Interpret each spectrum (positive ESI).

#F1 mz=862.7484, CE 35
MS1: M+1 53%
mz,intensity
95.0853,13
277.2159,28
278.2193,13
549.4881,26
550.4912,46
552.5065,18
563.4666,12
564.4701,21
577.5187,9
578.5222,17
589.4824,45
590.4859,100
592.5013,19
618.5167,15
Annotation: Composition C53H100NO7+; not identified further. This scan alone may not settle the call. Observed at 646 s.

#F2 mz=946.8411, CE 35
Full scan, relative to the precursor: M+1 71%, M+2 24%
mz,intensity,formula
95.0853,11,C7H11+
121.1008,6,C9H13+
135.1164,7,C10H15+
263.2365,6,C18H31O+
277.2158,9,C18H29O2+
339.2896,8,C21H39O3+
493.3915,8,
575.5038,22,C37H67O4+
601.5189,100,C39H69O4+
603.5345,57,C39H71O4+
615.4971,7,
617.5524,7,
883.7749,24,C57H103O6+
928.8327,7,C59H110NO6+
Annotation: Ion formula probably C59H112NO7+. Observed at 646 s.

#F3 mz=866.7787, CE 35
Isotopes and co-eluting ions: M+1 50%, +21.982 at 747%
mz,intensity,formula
95.0855,11,C7H11+
109.1012,7,C8H13+
123.1168,4,
135.1168,3,
245.2265,4,C18H29+
263.2371,8,C18H31O+
313.2736,7,C19H37O3+
547.4716,7,
549.4875,15,C35H65O4+
551.5031,88,C35H67O4+
575.5030,100,
577.5183,23,C37H69O4+
579.5319,5,C37H71O4+
Annotation: Composition C53H104NO7+; not identified further. Class: Glycerolipids. Observed at 647 s.

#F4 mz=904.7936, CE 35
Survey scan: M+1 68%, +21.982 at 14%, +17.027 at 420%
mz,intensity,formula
95.0853,34,C7H11+
121.1010,21,C9H13+
243.2107,20,C18H27+
261.2211,46,C18H29O+
587.5030,100,C38H67O4+
589.5186,43,C38H69O4+
591.5344,80,C38H71O4+
599.5034,73,
601.5191,29,C39H69O4+
603.5345,19,C39H71O4+
604.5005,19,
605.5056,21,
851.7465,31,C56H99O5+
869.7576,94,C56H101O6+
Annotation: Ion formula probably C56H106NO7+. Observed at 647 s.

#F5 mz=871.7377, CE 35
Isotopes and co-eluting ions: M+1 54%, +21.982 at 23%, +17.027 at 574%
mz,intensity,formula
95.0489,8,C6H7O+
95.0852,8,C7H11+
107.0852,7,C8H11+
109.1010,7,C8H13+
151.1114,11,C10H15O+
161.1323,6,C12H17+
277.2159,80,C18H29O2+
278.2193,40,
577.5188,30,C37H69O4+
578.5224,68,
589.4824,31,C37H65O5+
590.4862,68,
615.4980,50,
616.5009,100,
Annotation: Ion formula probably C53H100NaO7+. Observed at 647 s.

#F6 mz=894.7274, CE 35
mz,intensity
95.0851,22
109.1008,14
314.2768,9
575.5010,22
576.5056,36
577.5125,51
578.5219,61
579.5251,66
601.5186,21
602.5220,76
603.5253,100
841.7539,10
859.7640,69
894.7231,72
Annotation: Small ions: 109.1008 C8H13+, 95.0851 C7H11+. Formula: undetermined. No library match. The spectrum may be mixed. Observed at 647 s.

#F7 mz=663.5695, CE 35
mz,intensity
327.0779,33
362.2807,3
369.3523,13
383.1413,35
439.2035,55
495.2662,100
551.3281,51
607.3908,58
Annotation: Ion formula probably C45H75O3+. This scan alone may not settle the call. Much of the strong signal is not assigned to this ion. Observed at 647 s.

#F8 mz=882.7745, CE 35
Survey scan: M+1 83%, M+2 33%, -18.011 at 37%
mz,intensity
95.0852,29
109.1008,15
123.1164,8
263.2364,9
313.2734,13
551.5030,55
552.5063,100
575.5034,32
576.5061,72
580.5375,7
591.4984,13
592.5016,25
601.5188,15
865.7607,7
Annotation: Ion formula probably C53H104NO8+. Observed at 647 s.

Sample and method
Species: Homo sapiens
Acquired on: Obitrap ID-X Tribrid
Study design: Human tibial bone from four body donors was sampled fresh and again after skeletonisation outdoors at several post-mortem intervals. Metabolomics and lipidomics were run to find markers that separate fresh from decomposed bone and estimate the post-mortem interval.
Sample metadata: time: 2-10 days (fresh, pre-placement); clinical group: deceased body donor; decomposition stage: Fresh; method: reversed-phase C18, positive ESI, lipidomics; material: tibial bone
Dataset: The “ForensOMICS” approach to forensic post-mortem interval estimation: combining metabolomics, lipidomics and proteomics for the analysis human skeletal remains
